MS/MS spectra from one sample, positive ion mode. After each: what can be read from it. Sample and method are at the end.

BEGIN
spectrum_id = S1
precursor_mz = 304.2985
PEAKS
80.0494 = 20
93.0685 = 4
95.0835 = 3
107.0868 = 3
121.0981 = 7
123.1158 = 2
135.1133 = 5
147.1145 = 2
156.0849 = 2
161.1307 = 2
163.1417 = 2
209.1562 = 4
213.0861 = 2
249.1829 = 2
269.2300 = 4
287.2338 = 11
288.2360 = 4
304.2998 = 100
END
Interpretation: The ion is C21H38N+. This scan alone may not settle the call. RT = 356 s

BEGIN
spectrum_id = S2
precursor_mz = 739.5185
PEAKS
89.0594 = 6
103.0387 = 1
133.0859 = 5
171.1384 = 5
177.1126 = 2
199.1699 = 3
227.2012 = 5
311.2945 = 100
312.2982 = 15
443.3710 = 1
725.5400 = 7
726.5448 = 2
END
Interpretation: [M+H]+ of C38H74O13; probably CCCCCCCCCCCCCCCCCC(=O)OCCOCCOCCOCCOCCOCCOCCOCCOCCOCC(=O)O or a near isomer. Likely class: Carboxylic acids and derivatives. RT = 367 s.
Peaks: 89.0594 = C4H9O2+ | 133.0859 = C6H13O3+ | 171.1384 = C10H19O2+ | 227.2012 = C14H27O2+ | 311.2945 = C20H39O2+
Candidates for C38H74O13 [M+H]+, with the chance of each: CCCCCCCCCCCCCCCCCC(=O)OCCOCCOCCOCCOCCOCCOCCOCCOCCOCC(=O)O 72% | none of these 28%

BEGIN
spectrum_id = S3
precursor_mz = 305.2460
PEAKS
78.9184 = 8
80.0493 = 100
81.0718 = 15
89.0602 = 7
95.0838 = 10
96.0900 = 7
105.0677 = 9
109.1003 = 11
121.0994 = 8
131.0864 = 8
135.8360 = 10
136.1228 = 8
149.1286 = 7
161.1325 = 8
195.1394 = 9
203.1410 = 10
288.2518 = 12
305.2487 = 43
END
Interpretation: Ion formula probably C20H33O2+. This scan alone may not settle the call. RT = 356 s

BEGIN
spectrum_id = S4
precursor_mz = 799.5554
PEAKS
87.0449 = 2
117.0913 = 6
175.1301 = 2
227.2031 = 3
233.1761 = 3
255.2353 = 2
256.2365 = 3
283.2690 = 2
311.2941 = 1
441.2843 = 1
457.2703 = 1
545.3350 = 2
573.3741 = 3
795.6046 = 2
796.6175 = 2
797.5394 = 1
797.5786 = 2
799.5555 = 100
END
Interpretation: Low-mass fragments fit 117.0913 C6H13O2+. RT = 466 s

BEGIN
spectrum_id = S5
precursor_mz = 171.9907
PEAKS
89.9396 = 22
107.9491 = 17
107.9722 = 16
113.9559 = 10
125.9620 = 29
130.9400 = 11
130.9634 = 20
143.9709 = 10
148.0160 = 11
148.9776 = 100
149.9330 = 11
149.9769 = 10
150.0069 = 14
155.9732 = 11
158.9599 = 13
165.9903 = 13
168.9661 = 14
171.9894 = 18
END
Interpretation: Likely inorganic or metal-containing ion. RT = 782 s

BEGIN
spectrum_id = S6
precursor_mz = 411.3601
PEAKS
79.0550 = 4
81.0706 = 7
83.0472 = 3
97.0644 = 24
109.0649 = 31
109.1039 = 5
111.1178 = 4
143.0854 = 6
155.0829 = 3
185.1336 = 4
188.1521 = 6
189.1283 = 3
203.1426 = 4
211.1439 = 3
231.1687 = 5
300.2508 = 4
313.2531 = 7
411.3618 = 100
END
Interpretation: Ion formula probably C29H47O+. This scan alone may not settle the call. RT = 518 s.
Peaks: 79.0550 = C6H7+ | 81.0706 = C6H9+ | 97.0644 = C6H9O+ | 109.0649 = C7H9O+ | 143.0854 = C11H11+ | 203.1426 = C14H19O+ | 313.2531 = C22H33O+ (loss of C7H14) | 411.3618 = precursor
Candidates for C29H46O [M+H]+, with the chance of each: CCC(=CCC(C)C)C(C)C1CCC2C3CCC4=CC(=O)CCC4(C)C3CCC12C 5% | Stigmasta-4,22-dien-3-one, CCC(C=CC(C)C1CCC2C3CCC4=CC(=O)CCC4(C)C3CCC12C)C(C)C 5% | C=C(CCC(C)C1CCC2C3CCC4=CC(=O)CCC4(C)C3CCC12C)C(C)(C)C 4% | C=C(C)C(C)(C)CCC(C)C1CCC2C3CCC4=CC(=O)CCC4(C)C3CCC12C 3% | none of these 83%

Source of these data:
Species: Homo sapiens
Acquired on: maXis
Preparation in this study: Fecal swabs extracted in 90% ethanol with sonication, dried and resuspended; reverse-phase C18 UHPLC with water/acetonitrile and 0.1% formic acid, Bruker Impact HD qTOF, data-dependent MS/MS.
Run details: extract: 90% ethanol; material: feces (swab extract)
Data set: AMG 500 09202016
Repository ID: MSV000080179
